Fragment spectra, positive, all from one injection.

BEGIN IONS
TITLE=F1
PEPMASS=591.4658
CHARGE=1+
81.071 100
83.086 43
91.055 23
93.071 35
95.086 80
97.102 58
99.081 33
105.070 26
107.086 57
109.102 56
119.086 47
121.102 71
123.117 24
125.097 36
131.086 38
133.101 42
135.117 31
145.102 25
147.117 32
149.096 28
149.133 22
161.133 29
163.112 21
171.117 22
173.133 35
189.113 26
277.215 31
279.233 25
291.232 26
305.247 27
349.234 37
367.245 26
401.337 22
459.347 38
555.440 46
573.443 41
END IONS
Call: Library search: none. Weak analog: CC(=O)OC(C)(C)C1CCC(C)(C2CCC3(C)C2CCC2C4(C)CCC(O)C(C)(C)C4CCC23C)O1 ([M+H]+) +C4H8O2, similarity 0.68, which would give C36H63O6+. No confident formula. By mass alone: 173.133 C13H17+, 163.112 C11H15O+, 161.133 C12H17+, 149.133 C11H17+, 147.117 C11H15+, 145.102 C11H13+, 135.117 C10H15+, 133.101 C10H13+, 131.086 C10H11+, 125.097 C8H13O+, 123.117 C9H15+, 121.102 C9H13+, 119.086 C9H11+, 109.102 C8H13+, 107.086 C8H11+, 105.070 C8H9+, 99.081 C6H11O+, 97.102 C7H13+, 95.086 C7H11+, 93.071 C7H9+, 91.055 C7H7+, 83.086 C6H11+, 81.071 C6H9+. Often a marker: 91.055 (benzyl or tropylium); isomers are possible. Observed at 10.5 min.

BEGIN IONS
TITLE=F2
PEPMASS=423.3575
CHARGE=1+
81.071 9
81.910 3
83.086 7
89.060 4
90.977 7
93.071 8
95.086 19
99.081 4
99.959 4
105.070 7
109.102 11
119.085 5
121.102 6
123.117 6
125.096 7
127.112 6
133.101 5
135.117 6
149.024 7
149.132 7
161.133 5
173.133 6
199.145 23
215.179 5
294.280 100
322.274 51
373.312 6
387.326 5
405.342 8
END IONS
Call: Tentative composition C25H47N2O3+. Observed at 10.5 min.
Assigned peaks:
81.071: C6H9+
83.086: C6H11+
93.071: C7H9+
95.086: C7H11+
99.081: C6H11O+
105.070: C8H9+
109.102: C8H13+
119.085: C9H11+
121.102: C9H13+
123.117: C9H15+
125.096: C8H13O+
127.112: C8H15O+
133.101: C10H13+
135.117: C10H15+
149.024: C8H5O3+
149.132: C11H17+
161.133: C12H17+
173.133: C13H17+
199.145: C10H19N2O2+
294.280: C19H36NO+ loss of C6H11NO2
322.274: C20H36NO2+ loss of C5H11NO

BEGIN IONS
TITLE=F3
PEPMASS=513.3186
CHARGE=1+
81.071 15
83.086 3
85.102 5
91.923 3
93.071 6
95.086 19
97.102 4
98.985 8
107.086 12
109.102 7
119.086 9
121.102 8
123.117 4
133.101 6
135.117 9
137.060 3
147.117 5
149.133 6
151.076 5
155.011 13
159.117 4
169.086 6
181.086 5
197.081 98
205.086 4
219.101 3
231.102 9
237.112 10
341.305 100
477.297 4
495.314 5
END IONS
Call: A weak lead: LPG 18:0, C24H49O9P, [M+H]+. Observed at 10.5 min.
Assigned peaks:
81.071: C6H9+
85.102: C6H13+
93.071: C7H9+
95.086: C7H11+
97.102: C7H13+
98.985: H4O4P+
107.086: C8H11+
109.102: C8H13+
119.086: C9H11+
121.102: C9H13+
133.101: C10H13+
135.117: C10H15+
147.117: C11H15+
149.133: C11H17+
151.076: C9H11O2+
155.011: C3H8O5P+
159.117: C12H15+
169.086: C9H13O3+
181.086: C10H13O3+
197.081: C10H13O4+
231.102: C14H15O3+
341.305: C21H41O3+ loss of C3H9O6P

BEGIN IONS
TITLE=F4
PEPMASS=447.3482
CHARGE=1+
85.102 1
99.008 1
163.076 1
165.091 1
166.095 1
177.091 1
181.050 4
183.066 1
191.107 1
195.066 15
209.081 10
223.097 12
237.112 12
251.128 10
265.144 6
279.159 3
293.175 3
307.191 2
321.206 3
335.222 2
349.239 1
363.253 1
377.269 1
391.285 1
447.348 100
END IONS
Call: Tentative composition C28H47O4+. A better scan would help confirm this. Observed at 10.5 min.
Assigned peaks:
85.102: C6H13+
165.091: C10H13O2+
177.091: C11H13O2+
181.050: C9H9O4+
183.066: C9H11O4+
191.107: C12H15O2+
195.066: C10H11O4+
209.081: C11H13O4+
223.097: C12H15O4+
237.112: C13H17O4+
251.128: C14H19O4+ loss of C14H28
265.144: C15H21O4+ loss of C13H26
279.159: C16H23O4+ loss of C12H24
293.175: C17H25O4+ loss of C11H22
307.191: C18H27O4+ loss of C10H20
321.206: C19H29O4+ loss of C9H18
335.222: C20H31O4+ loss of C8H16
349.239: C21H33O4+ loss of C7H14
363.253: C22H35O4+ loss of C6H12
377.269: C23H37O4+ loss of C5H10
391.285: C24H39O4+ loss of C4H8
447.348: C28H47O4+ (precursor)

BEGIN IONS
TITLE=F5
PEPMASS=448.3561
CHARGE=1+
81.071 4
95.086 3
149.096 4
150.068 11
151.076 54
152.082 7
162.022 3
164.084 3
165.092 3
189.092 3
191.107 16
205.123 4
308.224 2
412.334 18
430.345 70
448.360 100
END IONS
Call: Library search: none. Candidate ion formulas, none certain: C24H51NO4P+ 0.31. By mass alone: 152.082 C7H10N3O+, 81.071 C6H9+. Observed at 10.3 min.

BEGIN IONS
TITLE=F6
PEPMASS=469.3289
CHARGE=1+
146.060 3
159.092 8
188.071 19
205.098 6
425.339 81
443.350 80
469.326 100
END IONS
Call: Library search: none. No confident formula. Losses from the precursor: CO2 to 425.339. By mass alone: 159.092 C10H11N2+. Observed at 10.5 min.

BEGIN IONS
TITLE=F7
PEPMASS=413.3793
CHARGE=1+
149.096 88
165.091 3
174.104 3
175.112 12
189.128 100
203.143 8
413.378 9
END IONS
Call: Tentatively alpha-Tocopherol, Cc1c(C)c2c(c(C)c1O)CCC(C)(CCCC(C)CCCC(C)CCCC(C)C)O2 or a related isomer (C29H50O2, [M+H-H2O]+). Class: Prenol lipids. Observed at 10.4 min.
Ranked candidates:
alpha-Tocopherol, Cc1c(C)c2c(c(C)c1O)CCC(C)(CCCC(C)CCCC(C)CCCC(C)C)O2 as [M+H-H2O]+ 62%
2,5,7,8-tetramethyl-2-(4,8,12-trimethyltridecyl)chromene, Cc1cc(C)c2c(c1C)OC(C)(CCCC(C)CCCC(C)CCCC(C)C)C=C2 as [M+H]+ (in silico) 4%
2-hexadecyl-2,5,7,8-tetramethyl-3,4-dihydrochromen-6-ol, CCCCCCCCCCCCCCCCC1(C)CCc2c(C)c(O)c(C)c(C)c2O1 as [M+H-H2O]+ 3%
Cc1cc(C)c2c(c1C)OC(C)(CCCC(C)CCCC(C)CCCC(C)C)C(O)C2 as [M+H-H2O]+ 3%
Cc1c(C)c2c(c(C)c1O)CC(C)(CCCC(C)CCCC(C)CCCC(C)C)OC2 as [M+H-H2O]+ 3%
something else 25%
Assigned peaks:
149.096: C10H13O+
175.112: C12H15O+
189.128: C13H17O+
203.143: C14H19O+
413.378: C29H49O+ (precursor)

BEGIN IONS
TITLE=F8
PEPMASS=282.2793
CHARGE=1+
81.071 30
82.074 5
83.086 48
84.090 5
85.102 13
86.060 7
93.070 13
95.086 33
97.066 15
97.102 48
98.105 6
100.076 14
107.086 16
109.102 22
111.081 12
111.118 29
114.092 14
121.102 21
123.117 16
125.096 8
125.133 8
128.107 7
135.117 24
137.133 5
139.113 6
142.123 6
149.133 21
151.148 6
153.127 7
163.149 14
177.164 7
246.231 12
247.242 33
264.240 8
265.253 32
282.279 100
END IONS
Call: A weak lead: FA 18:1 amide, C18H35NO, [M+H]+. Observed at 10.4 min.
Assigned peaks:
81.071: C6H9+
83.086: C6H11+ loss of C12H25NO
85.102: C6H13+ loss of C12H23NO
86.060: C4H8NO+ loss of C14H28
93.070: C7H9+ loss of C11H27NO
95.086: C7H11+ loss of C11H25NO
97.066: C6H9O+ loss of C12H27N
97.102: C7H13+ loss of C11H23NO
100.076: C5H10NO+ loss of C13H26
107.086: C8H11+ loss of C10H25NO
109.102: C8H13+ loss of C10H23NO
111.081: C7H11O+ loss of C11H25N
111.118: C8H15+ loss of C10H21NO
114.092: C6H12NO+ loss of C12H24
121.102: C9H13+ loss of C9H23NO
123.117: C9H15+ loss of C9H21NO
125.096: C8H13O+ loss of C10H23N
125.133: C9H17+ loss of C9H19NO
128.107: C7H14NO+ loss of C11H22
135.117: C10H15+ loss of C8H21NO
137.133: C10H17+ loss of C8H19NO
139.113: C9H15O+ loss of C9H21N
142.123: C8H16NO+ loss of C10H20
149.133: C11H17+ loss of C7H19NO
151.148: C11H19+ loss of C7H17NO
153.127: C10H17O+ loss of C8H19N
247.242: C18H31+ loss of H2O + NH3
265.253: C18H33O+ loss of NH3
282.279: C18H36NO+ (precursor)

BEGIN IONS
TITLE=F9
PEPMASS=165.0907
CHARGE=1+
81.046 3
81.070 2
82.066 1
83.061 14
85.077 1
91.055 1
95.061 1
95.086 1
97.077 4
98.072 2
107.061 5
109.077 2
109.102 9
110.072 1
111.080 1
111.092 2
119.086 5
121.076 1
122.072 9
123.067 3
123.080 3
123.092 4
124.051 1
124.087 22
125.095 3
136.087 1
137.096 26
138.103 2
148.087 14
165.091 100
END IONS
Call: Composition C10H13O2+; not identified further. A better scan would help confirm this. Observed at 10.5 min.

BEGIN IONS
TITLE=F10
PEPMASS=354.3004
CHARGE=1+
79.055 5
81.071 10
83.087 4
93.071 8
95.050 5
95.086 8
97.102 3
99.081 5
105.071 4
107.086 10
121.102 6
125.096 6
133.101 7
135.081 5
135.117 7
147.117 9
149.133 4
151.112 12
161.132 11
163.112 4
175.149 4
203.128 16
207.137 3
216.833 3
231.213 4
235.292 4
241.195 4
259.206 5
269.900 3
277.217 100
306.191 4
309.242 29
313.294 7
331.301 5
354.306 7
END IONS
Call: A weak lead: FA 21:3;O, C21H36O3, [M+NH4]+. Observed at 10.3 min.
Assigned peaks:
79.055: C6H7+
81.071: C6H9+
83.087: C6H11+
93.071: C7H9+
95.050: C6H7O+
95.086: C7H11+
99.081: C6H11O+
107.086: C8H11+
121.102: C9H13+
125.096: C8H13O+
133.101: C10H13+
135.081: C9H11O+
135.117: C10H15+
147.117: C11H15+
151.112: C10H15O+
161.132: C12H17+ loss of C9H23NO3
175.149: C13H19+ loss of C8H21NO3
241.195: C18H25+ loss of C3H15NO3
259.206: C18H27O+ loss of C3H13NO2
277.217: C18H29O2+ loss of C3H11NO
354.306: C21H40NO3+ (precursor)

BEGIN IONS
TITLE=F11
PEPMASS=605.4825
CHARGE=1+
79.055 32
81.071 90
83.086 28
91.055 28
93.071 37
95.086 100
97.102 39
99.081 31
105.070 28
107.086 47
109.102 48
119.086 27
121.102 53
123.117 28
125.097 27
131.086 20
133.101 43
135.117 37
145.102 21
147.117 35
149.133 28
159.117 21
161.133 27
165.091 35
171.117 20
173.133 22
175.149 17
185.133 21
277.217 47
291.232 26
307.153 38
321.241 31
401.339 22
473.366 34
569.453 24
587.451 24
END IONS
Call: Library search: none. Candidate ion formulas, none certain: C34H69O6S+ 0.11. By mass alone: 173.133 C13H17+, 171.117 C13H15+, 161.133 C12H17+, 159.117 C12H15+, 149.133 C11H17+, 147.117 C11H15+, 145.102 C11H13+, 135.117 C10H15+, 133.101 C10H13+, 131.086 C10H11+, 125.097 C8H13O+, 123.117 C9H15+, 121.102 C9H13+, 119.086 C9H11+, 109.102 C8H13+, 107.086 C8H11+, 105.070 C8H9+, 99.081 C6H11O+, 97.102 C7H13+, 95.086 C7H11+, 93.071 C7H9+, 91.055 C7H7+, 83.086 C6H11+, 81.071 C6H9+, 79.055 C6H7+. Often a marker: 91.055 (benzyl or tropylium); isomers are possible. Observed at 10.6 min.

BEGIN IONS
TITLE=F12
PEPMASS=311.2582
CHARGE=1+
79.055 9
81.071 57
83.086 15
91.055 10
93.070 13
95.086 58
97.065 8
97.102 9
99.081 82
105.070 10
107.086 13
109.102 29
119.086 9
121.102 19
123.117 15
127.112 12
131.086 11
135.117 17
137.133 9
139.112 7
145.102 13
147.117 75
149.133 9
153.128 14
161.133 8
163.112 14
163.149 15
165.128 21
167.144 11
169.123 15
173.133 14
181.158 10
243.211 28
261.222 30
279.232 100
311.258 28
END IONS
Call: A weak lead: FA 18:2;O methyl ester, C19H34O3, [M+H]+. Observed at 10.4 min.
Assigned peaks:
79.055: C6H7+
81.071: C6H9+
83.086: C6H11+
91.055: C7H7+
93.070: C7H9+
95.086: C7H11+
97.065: C6H9O+
97.102: C7H13+
99.081: C6H11O+
105.070: C8H9+
107.086: C8H11+
109.102: C8H13+
119.086: C9H11+ loss of C10H24O3
121.102: C9H13+ loss of C10H22O3
123.117: C9H15+ loss of C10H20O3
127.112: C8H15O+ loss of C11H20O2
131.086: C10H11+ loss of C9H24O3
135.117: C10H15+ loss of C9H20O3
137.133: C10H17+ loss of C9H18O3
139.112: C9H15O+ loss of C10H20O2
145.102: C11H13+ loss of C8H22O3
147.117: C11H15+ loss of C8H20O3
149.133: C11H17+ loss of C8H18O3
153.128: C10H17O+ loss of C9H18O2
161.133: C12H17+ loss of C7H18O3
163.112: C11H15O+ loss of C8H20O2
163.149: C12H19+ loss of C7H16O3
165.128: C11H17O+ loss of C8H18O2
167.144: C11H19O+ loss of C8H16O2
169.123: C10H17O2+ loss of C9H18O
243.211: C18H27+ loss of CH8O3
261.222: C18H29O+ loss of CH6O2
279.232: C18H31O2+ loss of CH4O
311.258: C19H35O3+ (precursor)

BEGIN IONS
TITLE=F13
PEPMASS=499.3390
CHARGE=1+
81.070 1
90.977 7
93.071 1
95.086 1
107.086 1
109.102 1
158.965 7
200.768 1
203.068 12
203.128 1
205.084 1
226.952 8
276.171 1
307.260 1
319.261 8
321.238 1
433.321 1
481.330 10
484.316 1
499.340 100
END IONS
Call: Likely formula C29H48O5 ([M+Na]+, ion C29H48NaO5+). Observed at 10.5 min.
Ranked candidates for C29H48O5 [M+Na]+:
CC1=C(C)C(=O)C(CCC(C)(O)CCCC(C)CCCC(C)CCCC(C)C(=O)O)=C(C)C1=O 16%
Cc1c(O)c(C)c2c(c1CO)OC(C)(CCCC(C)CCCC(C)CCCC(C)C(=O)O)CC2 (in silico) 5%
something else 79%
Assigned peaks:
81.070: C6H9+
93.071: C7H9+
95.086: C7H11+
107.086: C8H11+
109.102: C8H13+
203.068: C10H12NaO3+
203.128: C10H19O4+
205.084: C10H14NaO3+
319.261: C19H36NaO2+ loss of C10H12O3
481.330: C29H46NaO4+ loss of H2O
484.316: C28H45NaO5+•
499.340: C29H48NaO5+ (precursor)

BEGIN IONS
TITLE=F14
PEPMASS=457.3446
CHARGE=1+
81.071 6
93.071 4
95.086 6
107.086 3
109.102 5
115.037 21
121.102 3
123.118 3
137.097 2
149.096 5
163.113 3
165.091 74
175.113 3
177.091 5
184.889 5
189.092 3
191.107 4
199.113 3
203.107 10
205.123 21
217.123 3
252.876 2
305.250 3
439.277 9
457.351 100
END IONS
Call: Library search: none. Candidate ion formulas, none certain: C26H50O4P+ 0.25. By mass alone: 109.102 C8H13+, 95.086 C7H11+, 81.071 C6H9+. Observed at 10.3 min.

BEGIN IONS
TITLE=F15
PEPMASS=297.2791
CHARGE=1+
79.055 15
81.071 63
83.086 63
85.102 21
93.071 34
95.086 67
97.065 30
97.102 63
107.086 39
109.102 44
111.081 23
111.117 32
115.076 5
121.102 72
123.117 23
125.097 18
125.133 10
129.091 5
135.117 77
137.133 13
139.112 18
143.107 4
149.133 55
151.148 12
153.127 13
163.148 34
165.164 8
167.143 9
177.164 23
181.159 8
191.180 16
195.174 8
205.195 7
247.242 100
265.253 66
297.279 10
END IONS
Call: Likely formula C19H36O2 ([M+H]+, ion C19H37O2+). Class: Fatty Acyls. Observed at 10.5 min.
Assigned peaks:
79.055: C6H7+
81.071: C6H9+
83.086: C6H11+
85.102: C6H13+
93.071: C7H9+
95.086: C7H11+
97.065: C6H9O+
97.102: C7H13+
107.086: C8H11+ loss of C11H26O2
109.102: C8H13+ loss of C11H24O2
111.081: C7H11O+ loss of C12H26O
111.117: C8H15+ loss of C11H22O2
115.076: C6H11O2+ loss of C13H26
121.102: C9H13+ loss of C10H24O2
123.117: C9H15+ loss of C10H22O2
125.097: C8H13O+ loss of C11H24O
125.133: C9H17+ loss of C10H20O2
129.091: C7H13O2+ loss of C12H24
135.117: C10H15+ loss of C9H22O2
137.133: C10H17+ loss of C9H20O2
139.112: C9H15O+ loss of C10H22O
143.107: C8H15O2+ loss of C11H22
149.133: C11H17+ loss of C8H20O2
151.148: C11H19+ loss of C8H18O2
153.127: C10H17O+ loss of C9H20O
163.148: C12H19+ loss of C7H18O2
165.164: C12H21+ loss of C7H16O2
167.143: C11H19O+ loss of C8H18O
181.159: C12H21O+ loss of C7H16O
195.174: C13H23O+ loss of C6H14O
247.242: C18H31+ loss of CH6O2
265.253: C18H33O+ loss of CH4O
297.279: C19H37O2+ (precursor)

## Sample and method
Organism: Mus musculus
Instrument: Q Exactive
Health: healthy
Material: feces
Extract: methanol-water (4:1)
Method: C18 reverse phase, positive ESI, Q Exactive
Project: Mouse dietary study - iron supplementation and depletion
Keywords: Dietary study, iron, metals
Repository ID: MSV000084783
